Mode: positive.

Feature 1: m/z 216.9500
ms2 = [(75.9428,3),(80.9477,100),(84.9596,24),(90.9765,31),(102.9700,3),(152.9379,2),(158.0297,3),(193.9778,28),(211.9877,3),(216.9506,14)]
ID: Likely inorganic or metal-containing ion. RT 0.6 min.

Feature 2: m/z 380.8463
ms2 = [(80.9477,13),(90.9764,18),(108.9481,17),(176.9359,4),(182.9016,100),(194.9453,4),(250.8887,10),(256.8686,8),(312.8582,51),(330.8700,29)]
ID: Likely inorganic or metal-containing ion. RT 0.6 min.

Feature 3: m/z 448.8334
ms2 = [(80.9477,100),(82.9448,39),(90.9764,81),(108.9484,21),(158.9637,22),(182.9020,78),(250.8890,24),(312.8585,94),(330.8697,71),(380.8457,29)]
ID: Likely inorganic or metal-containing ion. RT 0.6 min.

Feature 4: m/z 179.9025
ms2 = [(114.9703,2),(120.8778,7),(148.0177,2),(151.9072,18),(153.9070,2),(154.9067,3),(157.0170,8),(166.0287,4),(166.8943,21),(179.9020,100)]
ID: Likely inorganic or metal-containing ion. RT 0.8 min.

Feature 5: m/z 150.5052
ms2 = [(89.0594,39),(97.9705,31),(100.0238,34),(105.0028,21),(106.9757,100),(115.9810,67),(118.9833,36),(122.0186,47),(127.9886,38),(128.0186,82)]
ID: Formula: undetermined. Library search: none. RT 0.8 min.

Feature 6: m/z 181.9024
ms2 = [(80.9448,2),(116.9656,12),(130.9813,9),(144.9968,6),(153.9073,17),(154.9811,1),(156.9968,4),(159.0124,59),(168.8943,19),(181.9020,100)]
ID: Likely inorganic or metal-containing ion. This scan alone may not settle the call. RT 0.8 min.

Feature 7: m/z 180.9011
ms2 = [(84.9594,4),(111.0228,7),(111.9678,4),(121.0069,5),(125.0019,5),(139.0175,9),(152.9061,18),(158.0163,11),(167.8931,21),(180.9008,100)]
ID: Likely inorganic or metal-containing ion. RT 0.8 min.

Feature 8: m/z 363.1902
ms2 = [(191.1171,4,"C11H15N2O+"),(196.0957,5,"C10H14NO3+"),(214.1064,4,"C10H16NO4+"),(220.1329,6,"C13H18NO2+"),(246.1116,14,"C14H16NO3+"),(264.1217,50,"C14H18NO4+ loss of C5H9NO"),(327.1691,6,"C19H23N2O3+ loss of 2 H2O"),(345.1062,4),(345.1802,11,"C19H25N2O4+ loss of H2O"),(363.1904,100,"precursor")]
ID: C19H27N2O5+; most likely C19H26N2O5 as [M+H]+. No structure assigned. RT 0.9 min.

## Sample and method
Source given for the study: environmental samples
Acquired on: Q Exactive
Run details: material: soil dissolved organic matter; method: C18 reverse phase, positive mode, Q Exactive; setting: Amazon rain-forest soil; extract: solid phase extraction (PPL), methanol
Dataset: Soil DOM
Keywords: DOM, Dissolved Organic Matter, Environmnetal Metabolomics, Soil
